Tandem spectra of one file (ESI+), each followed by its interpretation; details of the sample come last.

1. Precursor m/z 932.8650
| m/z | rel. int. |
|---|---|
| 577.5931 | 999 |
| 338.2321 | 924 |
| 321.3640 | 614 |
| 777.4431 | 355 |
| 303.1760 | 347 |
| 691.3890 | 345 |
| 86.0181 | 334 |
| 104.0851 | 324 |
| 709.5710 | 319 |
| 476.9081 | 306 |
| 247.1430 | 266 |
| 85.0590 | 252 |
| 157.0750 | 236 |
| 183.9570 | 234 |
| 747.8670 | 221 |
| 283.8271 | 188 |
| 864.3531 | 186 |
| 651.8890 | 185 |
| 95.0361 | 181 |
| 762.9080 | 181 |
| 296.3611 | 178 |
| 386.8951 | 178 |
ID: Composition C59H114NO6+; not identified further. Some main peaks are unassigned, so the spectrum may be mixed. Eluted at 30.3 min.

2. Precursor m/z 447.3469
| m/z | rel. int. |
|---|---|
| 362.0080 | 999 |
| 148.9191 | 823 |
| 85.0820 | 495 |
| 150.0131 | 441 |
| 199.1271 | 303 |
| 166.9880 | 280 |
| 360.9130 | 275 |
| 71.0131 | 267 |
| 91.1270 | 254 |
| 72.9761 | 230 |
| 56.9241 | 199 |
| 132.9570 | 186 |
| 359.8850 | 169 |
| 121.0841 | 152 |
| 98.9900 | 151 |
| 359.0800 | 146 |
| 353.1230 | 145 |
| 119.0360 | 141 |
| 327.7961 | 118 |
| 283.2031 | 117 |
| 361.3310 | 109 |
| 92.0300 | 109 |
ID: Ion formula probably C28H47O4+. Some main peaks are unassigned, so the spectrum may be mixed. Eluted at 30.3 min.

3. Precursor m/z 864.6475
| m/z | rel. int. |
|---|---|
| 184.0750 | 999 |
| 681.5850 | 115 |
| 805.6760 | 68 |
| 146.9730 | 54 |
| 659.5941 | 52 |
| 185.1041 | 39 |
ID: Probably PC 42:5, C50H90NO8P, as [M+H]+. This scan alone may not settle the call. Eluted at 30.4 min.
Peak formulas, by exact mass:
184.0750 C12H10NO+
659.5941 C43H79O4+

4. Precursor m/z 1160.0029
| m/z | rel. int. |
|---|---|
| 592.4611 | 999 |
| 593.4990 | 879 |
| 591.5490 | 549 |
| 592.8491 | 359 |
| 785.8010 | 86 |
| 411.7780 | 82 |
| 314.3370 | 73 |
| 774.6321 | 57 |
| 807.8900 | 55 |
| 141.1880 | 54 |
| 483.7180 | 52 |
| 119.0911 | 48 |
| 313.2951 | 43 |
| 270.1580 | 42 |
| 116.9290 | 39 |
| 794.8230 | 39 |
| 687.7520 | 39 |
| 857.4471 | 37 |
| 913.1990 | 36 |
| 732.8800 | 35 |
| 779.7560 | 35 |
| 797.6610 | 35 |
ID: Ion formula probably C70H136NaO10+. This ion alone may not settle the call. Some main peaks are unassigned, so the spectrum may be mixed. Eluted at 30.4 min.

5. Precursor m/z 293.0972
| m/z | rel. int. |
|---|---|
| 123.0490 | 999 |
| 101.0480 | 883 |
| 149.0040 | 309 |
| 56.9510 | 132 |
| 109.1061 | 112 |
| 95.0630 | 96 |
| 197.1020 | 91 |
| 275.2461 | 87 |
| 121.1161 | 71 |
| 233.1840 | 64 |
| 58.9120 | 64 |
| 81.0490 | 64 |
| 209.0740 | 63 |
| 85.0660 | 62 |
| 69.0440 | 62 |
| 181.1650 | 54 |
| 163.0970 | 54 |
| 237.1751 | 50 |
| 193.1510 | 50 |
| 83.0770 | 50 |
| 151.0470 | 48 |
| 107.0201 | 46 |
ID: Formula: undetermined. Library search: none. Eluted at 30.4 min.

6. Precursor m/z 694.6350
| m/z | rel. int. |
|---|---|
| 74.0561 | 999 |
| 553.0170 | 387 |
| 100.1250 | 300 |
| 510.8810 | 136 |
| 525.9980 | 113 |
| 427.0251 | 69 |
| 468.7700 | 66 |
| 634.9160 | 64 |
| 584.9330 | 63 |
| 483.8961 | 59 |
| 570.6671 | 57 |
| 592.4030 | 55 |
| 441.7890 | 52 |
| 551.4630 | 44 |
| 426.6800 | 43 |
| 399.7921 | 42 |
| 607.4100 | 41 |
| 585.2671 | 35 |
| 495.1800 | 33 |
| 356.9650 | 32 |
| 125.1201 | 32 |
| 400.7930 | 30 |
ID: Ion formula probably C43H84NO5+. Eluted at 30.4 min.

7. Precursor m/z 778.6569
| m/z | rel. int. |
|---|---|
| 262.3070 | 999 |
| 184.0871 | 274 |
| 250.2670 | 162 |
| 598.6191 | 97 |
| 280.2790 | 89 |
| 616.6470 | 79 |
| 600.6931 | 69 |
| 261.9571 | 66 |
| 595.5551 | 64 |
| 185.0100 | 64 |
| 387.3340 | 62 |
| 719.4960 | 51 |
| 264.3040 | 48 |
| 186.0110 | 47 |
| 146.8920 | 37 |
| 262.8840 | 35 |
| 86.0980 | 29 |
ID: Ion formula probably C47H88NO7+. This scan alone may not settle the call. Some main peaks are unassigned, so the spectrum may be mixed. Eluted at 30.4 min.

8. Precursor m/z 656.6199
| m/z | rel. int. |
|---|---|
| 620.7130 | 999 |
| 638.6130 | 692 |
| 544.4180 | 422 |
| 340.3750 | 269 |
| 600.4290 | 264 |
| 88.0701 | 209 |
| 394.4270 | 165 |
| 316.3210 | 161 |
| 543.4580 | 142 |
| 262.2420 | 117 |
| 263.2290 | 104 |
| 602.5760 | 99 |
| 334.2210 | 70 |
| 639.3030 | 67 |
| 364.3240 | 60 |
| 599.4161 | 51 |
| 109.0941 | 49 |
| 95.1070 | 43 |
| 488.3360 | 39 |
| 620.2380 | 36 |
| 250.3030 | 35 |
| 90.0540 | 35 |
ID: Ion formula probably C40H82NO5+. Some main peaks are unassigned, so the spectrum may be mixed. Eluted at 30.4 min.

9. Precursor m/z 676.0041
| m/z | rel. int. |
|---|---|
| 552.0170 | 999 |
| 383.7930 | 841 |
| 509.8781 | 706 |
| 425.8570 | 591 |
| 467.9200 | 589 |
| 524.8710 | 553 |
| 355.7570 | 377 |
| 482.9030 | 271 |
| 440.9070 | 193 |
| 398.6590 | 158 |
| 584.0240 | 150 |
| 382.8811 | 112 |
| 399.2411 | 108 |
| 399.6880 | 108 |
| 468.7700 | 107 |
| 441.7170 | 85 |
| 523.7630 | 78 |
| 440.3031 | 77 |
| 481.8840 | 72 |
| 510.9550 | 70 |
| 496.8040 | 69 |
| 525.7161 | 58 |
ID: Likely inorganic or metal-containing ion. Eluted at 30.4 min.

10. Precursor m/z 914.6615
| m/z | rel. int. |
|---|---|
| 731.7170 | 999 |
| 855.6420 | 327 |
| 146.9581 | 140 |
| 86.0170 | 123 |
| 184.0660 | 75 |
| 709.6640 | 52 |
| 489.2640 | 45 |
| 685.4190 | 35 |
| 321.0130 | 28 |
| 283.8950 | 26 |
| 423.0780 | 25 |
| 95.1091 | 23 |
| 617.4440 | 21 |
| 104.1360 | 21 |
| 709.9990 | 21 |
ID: Ion formula probably C52H94NNaO8P+. This ion alone may not settle the call. Eluted at 30.4 min.

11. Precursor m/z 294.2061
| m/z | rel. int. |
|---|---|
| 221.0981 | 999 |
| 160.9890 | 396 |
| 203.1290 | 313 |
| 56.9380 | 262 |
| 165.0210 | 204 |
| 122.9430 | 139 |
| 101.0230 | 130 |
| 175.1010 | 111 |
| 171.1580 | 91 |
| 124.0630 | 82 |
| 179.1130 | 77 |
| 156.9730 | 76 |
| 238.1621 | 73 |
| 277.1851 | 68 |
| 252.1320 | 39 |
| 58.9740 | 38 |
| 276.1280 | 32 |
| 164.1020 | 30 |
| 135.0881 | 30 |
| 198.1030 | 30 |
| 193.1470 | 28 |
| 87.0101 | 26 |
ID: Ion formula probably C17H28NO3+. Some main peaks are unassigned, so the spectrum may be mixed. Eluted at 30.4 min.

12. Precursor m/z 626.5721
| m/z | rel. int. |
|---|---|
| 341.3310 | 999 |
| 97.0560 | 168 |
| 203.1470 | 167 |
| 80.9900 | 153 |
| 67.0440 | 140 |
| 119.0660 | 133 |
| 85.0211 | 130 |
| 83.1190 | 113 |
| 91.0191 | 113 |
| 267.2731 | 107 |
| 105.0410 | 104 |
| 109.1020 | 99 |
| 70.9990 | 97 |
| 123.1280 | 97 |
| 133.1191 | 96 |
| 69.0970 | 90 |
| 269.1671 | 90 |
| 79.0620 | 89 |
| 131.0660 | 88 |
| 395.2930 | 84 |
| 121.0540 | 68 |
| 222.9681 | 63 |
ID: Ion formula probably C38H76NO5+. Eluted at 30.4 min.

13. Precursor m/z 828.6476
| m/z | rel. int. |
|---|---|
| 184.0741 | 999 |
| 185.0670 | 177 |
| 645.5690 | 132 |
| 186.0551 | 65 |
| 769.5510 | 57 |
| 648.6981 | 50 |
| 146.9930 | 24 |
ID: Ion formula probably C47H91NO8P+. Eluted at 30.4 min.

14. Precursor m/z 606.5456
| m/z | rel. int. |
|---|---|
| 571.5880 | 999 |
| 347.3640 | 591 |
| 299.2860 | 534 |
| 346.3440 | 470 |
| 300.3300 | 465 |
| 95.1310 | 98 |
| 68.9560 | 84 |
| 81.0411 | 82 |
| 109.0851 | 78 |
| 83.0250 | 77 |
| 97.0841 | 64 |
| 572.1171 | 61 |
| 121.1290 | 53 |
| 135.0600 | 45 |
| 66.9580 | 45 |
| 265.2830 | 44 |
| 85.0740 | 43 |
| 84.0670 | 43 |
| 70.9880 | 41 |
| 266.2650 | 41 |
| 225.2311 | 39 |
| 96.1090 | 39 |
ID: Ion formula probably C38H72NO4+. Some main peaks are unassigned, so the spectrum may be mixed. Eluted at 30.4 min.

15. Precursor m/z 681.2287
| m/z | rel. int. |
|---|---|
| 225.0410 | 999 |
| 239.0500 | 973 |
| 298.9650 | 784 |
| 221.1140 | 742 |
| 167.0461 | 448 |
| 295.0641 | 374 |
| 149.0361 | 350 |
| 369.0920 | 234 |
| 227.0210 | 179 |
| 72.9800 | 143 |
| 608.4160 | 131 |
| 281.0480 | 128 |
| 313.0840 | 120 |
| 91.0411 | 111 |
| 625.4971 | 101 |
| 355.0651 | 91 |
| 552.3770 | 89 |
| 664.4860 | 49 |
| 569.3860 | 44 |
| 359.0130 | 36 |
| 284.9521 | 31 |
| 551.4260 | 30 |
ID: Likely siloxane background ion. This scan alone may not settle the call. Eluted at 30.4 min.

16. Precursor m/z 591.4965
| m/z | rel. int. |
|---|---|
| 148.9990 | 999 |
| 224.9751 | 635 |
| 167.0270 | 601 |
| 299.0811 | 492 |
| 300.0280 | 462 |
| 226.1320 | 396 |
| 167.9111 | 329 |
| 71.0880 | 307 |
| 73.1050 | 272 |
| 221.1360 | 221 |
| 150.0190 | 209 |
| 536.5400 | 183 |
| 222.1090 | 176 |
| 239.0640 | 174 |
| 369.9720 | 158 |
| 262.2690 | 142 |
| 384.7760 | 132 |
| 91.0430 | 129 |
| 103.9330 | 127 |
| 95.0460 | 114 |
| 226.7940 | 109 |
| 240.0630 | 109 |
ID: Composition C35H68NaO5+; not identified further. This ion alone may not settle the call. Some main peaks are unassigned, so the spectrum may be mixed. Eluted at 30.4 min.

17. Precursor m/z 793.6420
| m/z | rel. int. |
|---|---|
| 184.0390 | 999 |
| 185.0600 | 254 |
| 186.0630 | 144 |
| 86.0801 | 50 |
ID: Likely formula C43H86NO8P ([M+NH4]+, ion C43H90N2O8P+). This scan alone may not settle the call. Eluted at 30.4 min.
Peak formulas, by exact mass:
184.0390 C11H6NO2+
185.0600 C12H9O2+
186.0630 C7H10N2O4+•

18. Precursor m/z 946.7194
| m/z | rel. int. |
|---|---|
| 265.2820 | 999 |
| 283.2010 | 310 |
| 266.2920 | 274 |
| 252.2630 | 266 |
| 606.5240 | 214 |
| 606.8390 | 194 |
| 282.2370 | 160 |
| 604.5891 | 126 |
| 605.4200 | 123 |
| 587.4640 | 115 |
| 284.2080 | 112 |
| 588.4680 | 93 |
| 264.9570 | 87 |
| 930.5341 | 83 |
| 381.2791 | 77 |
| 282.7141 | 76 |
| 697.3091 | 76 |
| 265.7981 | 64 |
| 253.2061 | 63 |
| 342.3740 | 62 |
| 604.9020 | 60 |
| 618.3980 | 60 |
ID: Ion formula probably C52H100NO13+. Some main peaks are unassigned, so the spectrum may be mixed. Eluted at 30.5 min.

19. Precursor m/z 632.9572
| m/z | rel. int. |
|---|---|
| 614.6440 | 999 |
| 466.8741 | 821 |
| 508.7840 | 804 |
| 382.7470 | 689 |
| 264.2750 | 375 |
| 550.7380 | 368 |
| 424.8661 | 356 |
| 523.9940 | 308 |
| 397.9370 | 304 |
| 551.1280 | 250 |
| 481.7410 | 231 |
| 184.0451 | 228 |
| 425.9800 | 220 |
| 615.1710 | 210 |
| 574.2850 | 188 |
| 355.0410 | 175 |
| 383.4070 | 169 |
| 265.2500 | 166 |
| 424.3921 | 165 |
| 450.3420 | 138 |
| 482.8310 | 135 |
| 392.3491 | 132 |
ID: Likely inorganic or metal-containing ion. Eluted at 30.5 min.

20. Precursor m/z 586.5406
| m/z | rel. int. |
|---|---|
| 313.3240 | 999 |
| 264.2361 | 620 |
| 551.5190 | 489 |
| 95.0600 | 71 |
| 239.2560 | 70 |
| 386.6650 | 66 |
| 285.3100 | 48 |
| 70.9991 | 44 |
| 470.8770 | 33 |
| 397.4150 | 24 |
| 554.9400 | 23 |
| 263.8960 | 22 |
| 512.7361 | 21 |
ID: Ion formula probably C35H72NO5+. This scan alone may not settle the call. Some main peaks are unassigned, so the spectrum may be mixed. Eluted at 30.5 min.

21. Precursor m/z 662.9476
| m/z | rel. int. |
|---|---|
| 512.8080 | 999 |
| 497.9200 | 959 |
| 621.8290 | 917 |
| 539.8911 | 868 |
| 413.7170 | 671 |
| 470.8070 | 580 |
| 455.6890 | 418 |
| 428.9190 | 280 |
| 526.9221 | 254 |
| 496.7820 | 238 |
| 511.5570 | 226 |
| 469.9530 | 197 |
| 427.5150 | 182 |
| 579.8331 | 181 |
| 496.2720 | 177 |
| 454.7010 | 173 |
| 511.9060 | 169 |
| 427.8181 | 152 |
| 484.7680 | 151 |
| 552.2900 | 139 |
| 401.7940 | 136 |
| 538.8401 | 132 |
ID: Likely inorganic or metal-containing ion. Eluted at 30.5 min.

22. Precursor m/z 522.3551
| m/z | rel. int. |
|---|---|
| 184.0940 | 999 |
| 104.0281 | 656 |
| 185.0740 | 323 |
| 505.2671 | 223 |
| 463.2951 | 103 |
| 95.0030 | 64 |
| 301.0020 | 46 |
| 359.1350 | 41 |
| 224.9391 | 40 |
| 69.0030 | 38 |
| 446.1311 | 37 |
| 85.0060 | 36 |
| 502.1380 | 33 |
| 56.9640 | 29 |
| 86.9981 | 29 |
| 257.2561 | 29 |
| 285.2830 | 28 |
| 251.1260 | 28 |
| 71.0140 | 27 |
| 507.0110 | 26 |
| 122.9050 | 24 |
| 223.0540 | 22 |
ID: Ion formula probably C26H53NO7P+. This scan alone may not settle the call. Eluted at 30.5 min.

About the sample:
Organism: Homo sapiens
Mass spectrometer: Orbitrap Eclipse
Preparation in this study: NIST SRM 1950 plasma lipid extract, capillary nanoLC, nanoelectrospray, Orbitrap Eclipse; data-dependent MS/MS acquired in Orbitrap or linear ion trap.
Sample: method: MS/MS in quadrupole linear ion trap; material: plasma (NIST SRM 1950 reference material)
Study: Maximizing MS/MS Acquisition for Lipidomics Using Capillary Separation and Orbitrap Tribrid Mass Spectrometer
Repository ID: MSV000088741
